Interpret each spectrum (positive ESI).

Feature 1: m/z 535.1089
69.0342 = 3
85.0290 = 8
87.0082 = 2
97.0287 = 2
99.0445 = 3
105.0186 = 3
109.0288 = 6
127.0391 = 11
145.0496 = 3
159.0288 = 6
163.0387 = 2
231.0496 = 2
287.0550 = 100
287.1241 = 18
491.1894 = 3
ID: [M+H]+ of C24H22O14; probably UNII-Y21Y84KXUM, O=C(O)CC(=O)OCC1OC(Oc2c(-c3ccc(O)cc3)oc3cc(O)cc(O)c3c2=O)C(O)C(O)C1O or a near isomer. It comes off at 301 s.
Possible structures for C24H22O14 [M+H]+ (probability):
  UNII-Y21Y84KXUM, O=C(O)CC(=O)OCC1OC(Oc2c(-c3ccc(O)cc3)oc3cc(O)cc(O)c3c2=O)C(O)C(O)C1O (0.75)
  none of these (0.25)
Annotated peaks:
  85.0290 C4H5O2+
  109.0288 C6H5O2+
  127.0391 C6H7O3+
  159.0288 C6H7O5+
  287.0550 C15H11O6+

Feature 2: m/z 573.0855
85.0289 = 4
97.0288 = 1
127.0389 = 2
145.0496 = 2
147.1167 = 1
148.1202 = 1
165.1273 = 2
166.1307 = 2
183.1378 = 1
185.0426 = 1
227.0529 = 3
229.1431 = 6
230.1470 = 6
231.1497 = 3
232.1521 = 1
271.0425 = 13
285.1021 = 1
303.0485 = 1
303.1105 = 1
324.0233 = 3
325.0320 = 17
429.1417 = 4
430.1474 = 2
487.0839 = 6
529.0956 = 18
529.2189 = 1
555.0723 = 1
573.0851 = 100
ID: Tentatively Quercetin 3-O-malonylglucoside, O=C(O)CC(=O)OCC1OC(Oc2c(-c3ccc(O)c(O)c3)oc3cc(O)cc(O)c3c2=O)C(O)C(O)C1O or a related isomer (C24H22O15, [M+Na]+). Likely class: Flavonoids. It comes off at 282 s.
Possible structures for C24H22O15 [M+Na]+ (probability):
  Quercetin 3-O-malonylglucoside, O=C(O)CC(=O)OCC1OC(Oc2c(-c3ccc(O)c(O)c3)oc3cc(O)cc(O)c3c2=O)C(O)C(O)C1O (0.52)
  O=C(O)CC(=O)OC1C(O)C(CO)OC(Oc2c(-c3ccc(O)c(O)c3)oc3cc(O)cc(O)c3c2=O)C1O (0.07)
  O=C(O)CC(=O)OC1C(Oc2c(-c3ccc(O)c(O)c3)oc3cc(O)cc(O)c3c2=O)OC(CO)C(O)C1O (0.05)
  none of these (0.36)
Annotated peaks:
  85.0289 C4H5O2+
  97.0288 C5H5O2+
  127.0389 C6H7O3+
  145.0496 C6H9O4+
  147.1167 C11H15+
  185.0426 C6H10NaO5+
  227.0529 C8H12NaO6+
  271.0425 C9H12NaO8+
  325.0320 C15H10NaO7+
  487.0839 C21H20NaO12+ loss of C3H2O3
  529.0956 C23H22NaO13+ loss of CO2
  573.0851 C24H22NaO15+ precursor

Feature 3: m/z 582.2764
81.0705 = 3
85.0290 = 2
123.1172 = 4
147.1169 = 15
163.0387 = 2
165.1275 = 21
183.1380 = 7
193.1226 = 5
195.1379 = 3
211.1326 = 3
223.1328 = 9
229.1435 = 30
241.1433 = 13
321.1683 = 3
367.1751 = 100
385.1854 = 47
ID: C25H44NO14+; most likely C25H40O14 as [M+NH4]+. No structure assigned. It comes off at 291 s.
Annotated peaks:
  147.1169 C11H15+
  165.1275 C11H17O+
  183.1380 C11H19O2+
  193.1226 C12H17O2+
  223.1328 C13H19O3+
  229.1435 C12H21O4+
  241.1433 C13H21O4+
  385.1854 C19H29O8+ loss of C6H15NO6

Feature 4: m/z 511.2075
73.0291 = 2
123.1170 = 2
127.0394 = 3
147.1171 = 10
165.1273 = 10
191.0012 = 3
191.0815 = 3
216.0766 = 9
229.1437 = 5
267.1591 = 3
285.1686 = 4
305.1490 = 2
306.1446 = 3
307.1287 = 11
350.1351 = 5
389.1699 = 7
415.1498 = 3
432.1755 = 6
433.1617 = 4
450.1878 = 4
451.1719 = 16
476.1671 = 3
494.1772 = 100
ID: Low-mass fragments fit 165.1273 C11H17O+, 147.1171 C11H15+. It comes off at 303 s.

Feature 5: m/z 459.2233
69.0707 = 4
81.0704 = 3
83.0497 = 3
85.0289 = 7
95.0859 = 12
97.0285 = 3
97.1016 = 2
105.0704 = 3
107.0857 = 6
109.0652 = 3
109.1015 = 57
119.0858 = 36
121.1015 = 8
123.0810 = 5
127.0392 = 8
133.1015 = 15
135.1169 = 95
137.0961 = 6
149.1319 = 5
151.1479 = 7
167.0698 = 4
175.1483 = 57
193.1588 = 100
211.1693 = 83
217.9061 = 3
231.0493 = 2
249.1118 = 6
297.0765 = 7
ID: Tentatively CC1=CC(=O)CC(C)(C)C1CCC(C)OC1OC(COC(=O)CC(=O)O)C(O)C(O)C1O or a related isomer (C22H34O10, [M+H]+). It comes off at 300 s.
Possible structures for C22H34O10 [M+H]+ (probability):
  CC1=CC(=O)CC(C)(C)C1CCC(C)OC1OC(COC(=O)CC(=O)O)C(O)C(O)C1O (0.70)
  none of these (0.30)
Annotated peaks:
  85.0289 C4H5O2+
  95.0859 C7H11+
  107.0857 C8H11+
  109.1015 C8H13+
  119.0858 C9H11+
  121.1015 C9H13+
  123.0810 C8H11O+
  127.0392 C6H7O3+
  133.1015 C10H13+
  135.1169 C10H15+
  137.0961 C9H13O+
  149.1319 C11H17+
  151.1479 C11H19+
  167.0698 C9H11O3+
  175.1483 C13H19+
  193.1588 C13H21O+
  211.1693 C13H23O2+
  249.1118 C14H17O4+

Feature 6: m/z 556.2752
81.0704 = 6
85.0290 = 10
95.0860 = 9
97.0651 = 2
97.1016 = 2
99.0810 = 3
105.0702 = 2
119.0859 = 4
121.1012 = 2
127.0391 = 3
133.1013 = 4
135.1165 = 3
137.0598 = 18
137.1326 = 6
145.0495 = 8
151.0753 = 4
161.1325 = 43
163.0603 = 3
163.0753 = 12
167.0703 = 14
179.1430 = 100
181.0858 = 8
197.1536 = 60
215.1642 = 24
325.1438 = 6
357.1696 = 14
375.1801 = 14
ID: Best ion formula, uncertain: C27H42NO11+. It comes off at 284 s.
Annotated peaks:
  81.0704 C6H9+
  85.0290 C4H5O2+
  95.0860 C7H11+
  119.0859 C9H11+
  137.0598 C8H9O2+
  137.1326 C10H17+
  145.0495 C6H9O4+
  151.0753 C9H11O2+
  161.1325 C12H17+
  163.0753 C10H11O2+
  167.0703 C9H11O3+
  179.1430 C12H19O+
  181.0858 C10H13O3+
  197.1536 C12H21O2+
  215.1642 C12H23O3+
  375.1801 C21H27O6+ loss of C6H15NO5

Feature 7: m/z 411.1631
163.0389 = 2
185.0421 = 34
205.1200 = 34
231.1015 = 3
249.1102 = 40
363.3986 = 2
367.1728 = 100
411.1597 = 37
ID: Best ion formula, uncertain: C18H28NaO9+. It comes off at 288 s.
Annotated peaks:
  185.0421 C6H10NaO5+
  205.1200 C11H18NaO2+
  249.1102 C12H18NaO4+ loss of C6H10O5
  367.1728 C17H28NaO7+ loss of CO2
  411.1597 C18H28NaO9+ precursor

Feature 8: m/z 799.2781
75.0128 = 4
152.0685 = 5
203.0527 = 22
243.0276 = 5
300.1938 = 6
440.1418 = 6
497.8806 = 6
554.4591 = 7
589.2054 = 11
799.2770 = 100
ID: C38H48NaO17+; most likely C38H48O17 as [M+Na]+. No structure assigned. This scan alone may not settle the call. It comes off at 302 s.
Possible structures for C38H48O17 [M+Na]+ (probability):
  COc1cc(C2Oc3c(OC)cc(C=CCO)cc3C2CO)cc(OC)c1OC(CO)C(O)c1cc(OC)c(OC2OC(CO)C(O)C(O)C2O)c(OC)c1 (in silico) (0.06)
  COc1cc(C2OCC3C(c4cc(OC)c(OC(CO)C(O)c5cc(OC)c(OC6OC(CO)C(O)C(O)C6O)c(OC)c5)c(OC)c4)OCC23)ccc1O (in silico) (0.05)
  none of these (0.89)
Annotated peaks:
  203.0527 C6H12NaO6+
  243.0276 C11H8NaO5+
  589.2054 C31H34NaO10+
  799.2770 C38H48NaO17+ precursor

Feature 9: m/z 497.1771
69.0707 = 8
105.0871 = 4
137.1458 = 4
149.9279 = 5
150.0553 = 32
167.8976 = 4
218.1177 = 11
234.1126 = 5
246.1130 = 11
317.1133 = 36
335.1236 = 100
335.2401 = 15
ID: C22H29N2O11+; most likely C22H28N2O11 as [M+H]+. No structure assigned. It comes off at 288 s.
Annotated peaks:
  69.0707 C5H9+
  150.0553 C8H8NO2+
  218.1177 C13H16NO2+
  234.1126 C13H16NO3+
  246.1130 C14H16NO3+
  317.1133 C16H17N2O5+ loss of C6H12O6
  335.1236 C16H19N2O6+ loss of C6H10O5

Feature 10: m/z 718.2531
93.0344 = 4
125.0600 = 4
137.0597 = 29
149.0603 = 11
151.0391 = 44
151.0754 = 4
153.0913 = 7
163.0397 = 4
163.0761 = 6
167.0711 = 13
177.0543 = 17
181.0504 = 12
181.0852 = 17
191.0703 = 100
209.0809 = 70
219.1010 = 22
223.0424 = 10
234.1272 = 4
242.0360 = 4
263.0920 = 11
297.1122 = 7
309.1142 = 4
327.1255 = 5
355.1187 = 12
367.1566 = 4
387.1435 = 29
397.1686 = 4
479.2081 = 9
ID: Best ion formula, uncertain: C29H45NNaO18+. Another ion of the same compound would help confirm this. It comes off at 296 s.
Annotated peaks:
  137.0597 C8H9O2+
  149.0603 C9H9O2+
  151.0391 C8H7O3+
  151.0754 C9H11O2+
  153.0913 C9H13O2+
  163.0761 C10H11O2+
  167.0711 C9H11O3+
  177.0543 C10H9O3+
  181.0504 C9H9O4+
  181.0852 C10H13O3+
  191.0703 C11H11O3+
  209.0809 C11H13O4+
  219.1010 C13H15O3+
  223.0424 C5H12NaO8+
  263.0920 C14H15O5+
  297.1122 C18H17O4+
  355.1187 C20H19O6+
  387.1435 C21H23O7+
  479.2081 C28H31O7+

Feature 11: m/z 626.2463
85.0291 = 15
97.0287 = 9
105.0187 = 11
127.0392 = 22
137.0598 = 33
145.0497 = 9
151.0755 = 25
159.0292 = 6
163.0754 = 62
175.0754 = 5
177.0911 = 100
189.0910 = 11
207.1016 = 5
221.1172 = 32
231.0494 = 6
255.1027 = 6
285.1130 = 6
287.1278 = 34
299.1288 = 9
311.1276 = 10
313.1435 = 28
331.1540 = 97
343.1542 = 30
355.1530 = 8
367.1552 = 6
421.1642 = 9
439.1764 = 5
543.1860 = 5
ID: C29H40NO14+; most likely C29H36O14 as [M+NH4]+. No structure assigned. It comes off at 298 s.
Possible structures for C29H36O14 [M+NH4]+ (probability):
  COc1cc(C2Oc3c(OC)cc(CCCO)cc3C2COC2OC(COC(=O)CC(=O)O)C(O)C(O)C2O)ccc1O (in silico) (0.19)
  none of these (0.81)
Annotated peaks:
  85.0291 C4H5O2+
  97.0287 C5H5O2+
  105.0187 C3H5O4+
  127.0392 C6H7O3+
  137.0598 C8H9O2+
  145.0497 C6H9O4+
  151.0755 C9H11O2+
  159.0292 C6H7O5+
  163.0754 C10H11O2+
  175.0754 C11H11O2+
  177.0911 C11H13O2+
  189.0910 C12H13O2+
  207.1016 C12H15O3+
  221.1172 C13H17O3+
  231.0494 C9H11O7+
  255.1027 C16H15O3+
  285.1130 C17H17O4+
  287.1278 C17H19O4+
  299.1288 C18H19O4+
  311.1276 C19H19O4+
  313.1435 C19H21O4+
  331.1540 C19H23O5+
  343.1542 C20H23O5+
  367.1552 C22H23O5+
  543.1860 C28H31O11+ loss of CH9NO3

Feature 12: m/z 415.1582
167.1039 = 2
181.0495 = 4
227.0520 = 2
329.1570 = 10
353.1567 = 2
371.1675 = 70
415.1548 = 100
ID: Neutral losses: CO2 to 371.1675, C3H2O3 to 329.1570. Ranked ion formulas (unconfirmed): C17H28NaO10+ (score 0.33, explains 63%). It comes off at 287 s.

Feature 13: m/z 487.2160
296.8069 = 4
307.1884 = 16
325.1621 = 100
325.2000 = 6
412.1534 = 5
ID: Best ion formula, uncertain: C21H36NaO11+. This scan alone may not settle the call. It comes off at 301 s.
Annotated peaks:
  307.1884 C16H28NaO4+ loss of C5H8O7
  325.1621 C15H26NaO6+ loss of C6H10O5

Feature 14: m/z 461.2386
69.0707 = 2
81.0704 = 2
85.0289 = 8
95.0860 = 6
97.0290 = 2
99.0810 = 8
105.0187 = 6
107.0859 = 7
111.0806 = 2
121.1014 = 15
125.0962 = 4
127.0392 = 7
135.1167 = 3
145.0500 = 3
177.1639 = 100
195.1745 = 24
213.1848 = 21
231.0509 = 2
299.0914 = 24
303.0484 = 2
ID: C22H37O10+; most likely C22H36O10 as [M+H]+. No structure assigned. It comes off at 291 s.
Annotated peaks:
  85.0289 C4H5O2+
  95.0860 C7H11+
  99.0810 C6H11O+
  105.0187 C3H5O4+
  107.0859 C8H11+
  121.1014 C9H13+
  127.0392 C6H7O3+
  177.1639 C13H21+
  195.1745 C13H23O+
  213.1848 C13H25O2+

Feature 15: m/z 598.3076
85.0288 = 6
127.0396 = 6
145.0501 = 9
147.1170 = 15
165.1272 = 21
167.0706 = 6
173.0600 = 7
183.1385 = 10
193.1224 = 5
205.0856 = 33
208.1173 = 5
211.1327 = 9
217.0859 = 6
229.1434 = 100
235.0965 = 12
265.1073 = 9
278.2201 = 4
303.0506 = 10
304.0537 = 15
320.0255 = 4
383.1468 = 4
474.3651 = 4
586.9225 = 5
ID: Best ion formula, uncertain: C26H48NO14+. It comes off at 281 s.
Possible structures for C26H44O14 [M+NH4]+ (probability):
  CCCCCC=CCC(CC(=O)O)C(=O)OC1C(OC2C(CO)OC(OC)C(O)C2O)OC(CO)C(OC)C1O (0.13)
  none of these (0.87)
Annotated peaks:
  85.0288 C4H5O2+
  127.0396 C6H7O3+
  145.0501 C6H9O4+
  147.1170 C11H15+
  165.1272 C11H17O+
  167.0706 C9H11O3+
  173.0600 C11H9O2+
  183.1385 C11H19O2+
  193.1224 C12H17O2+
  205.0856 C12H13O3+
  208.1173 C8H18NO5+
  211.1327 C12H19O3+
  217.0859 C13H13O3+
  229.1434 C12H21O4+
  235.0965 C13H15O4+
  265.1073 C14H17O5+
  303.0506 C15H11O7+

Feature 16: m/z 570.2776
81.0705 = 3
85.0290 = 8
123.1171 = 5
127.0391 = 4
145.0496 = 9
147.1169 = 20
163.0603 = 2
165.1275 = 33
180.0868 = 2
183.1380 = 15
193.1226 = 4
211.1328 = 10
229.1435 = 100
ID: Best ion formula, uncertain: C24H44NO14+. It comes off at 281 s.
Annotated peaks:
  85.0290 C4H5O2+
  123.1171 C9H15+
  145.0496 C6H9O4+
  147.1169 C11H15+
  165.1275 C11H17O+
  183.1380 C11H19O2+
  193.1226 C12H17O2+
  211.1328 C12H19O3+
  229.1435 C12H21O4+

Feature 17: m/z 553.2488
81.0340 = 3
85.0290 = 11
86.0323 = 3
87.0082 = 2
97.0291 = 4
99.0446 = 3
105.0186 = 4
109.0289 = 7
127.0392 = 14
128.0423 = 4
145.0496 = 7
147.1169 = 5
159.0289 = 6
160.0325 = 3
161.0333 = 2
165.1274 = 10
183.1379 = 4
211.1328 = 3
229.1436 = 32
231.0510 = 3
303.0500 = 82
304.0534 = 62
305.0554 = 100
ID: C24H41O14+; most likely C24H40O14 as [M+H]+. No structure assigned. It comes off at 283 s.

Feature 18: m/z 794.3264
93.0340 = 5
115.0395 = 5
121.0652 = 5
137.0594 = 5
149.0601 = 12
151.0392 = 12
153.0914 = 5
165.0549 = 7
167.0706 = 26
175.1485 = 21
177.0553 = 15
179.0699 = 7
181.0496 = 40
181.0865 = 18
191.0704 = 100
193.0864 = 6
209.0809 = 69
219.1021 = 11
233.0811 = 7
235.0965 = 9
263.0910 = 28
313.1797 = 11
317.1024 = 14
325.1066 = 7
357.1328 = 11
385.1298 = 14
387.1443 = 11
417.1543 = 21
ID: Tentatively COc1cc(C(O)C(CO)Oc2c(OC)cc(C3OC(c4cc(OC)c(O)c(OC)c4)C4COCC34)cc2OC)ccc1OC1OC(CO)C(O)C(O)C1O or a related isomer (C38H48O17, [M+NH4]+). It comes off at 302 s.
Annotated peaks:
  93.0340 C6H5O+
  115.0395 C5H7O3+
  121.0652 C8H9O+
  137.0594 C8H9O2+
  149.0601 C9H9O2+
  151.0392 C8H7O3+
  153.0914 C9H13O2+
  165.0549 C9H9O3+
  167.0706 C9H11O3+
  175.1485 C13H19+
  177.0553 C10H9O3+
  179.0699 C10H11O3+
  181.0496 C9H9O4+
  181.0865 C10H13O3+
  191.0704 C11H11O3+
  193.0864 C11H13O3+
  209.0809 C11H13O4+
  219.1021 C13H15O3+
  233.0811 C13H13O4+
  235.0965 C13H15O4+
  263.0910 C14H15O5+
  313.1797 C20H25O3+
  317.1024 C17H17O6+
  325.1066 C19H17O5+
  357.1328 C20H21O6+
  385.1298 C21H21O7+
  387.1443 C21H23O7+
  417.1543 C22H25O8+

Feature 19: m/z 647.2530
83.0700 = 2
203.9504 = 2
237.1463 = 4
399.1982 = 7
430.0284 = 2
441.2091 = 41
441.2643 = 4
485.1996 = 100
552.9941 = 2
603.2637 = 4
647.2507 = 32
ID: Best ion formula, uncertain: C27H44NaO16+. It comes off at 300 s.
Annotated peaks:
  237.1463 C12H22NaO3+
  441.2091 C20H34NaO9+
  485.1996 C21H34NaO11+ loss of C6H10O5
  647.2507 C27H44NaO16+ precursor

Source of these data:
Sample origin: Ficus benghalensis
MS platform: Orbitrap Fusion
Setting: botanical garden, adult live plants
Material: leaf
Study: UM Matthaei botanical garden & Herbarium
Keywords: Plant peptides
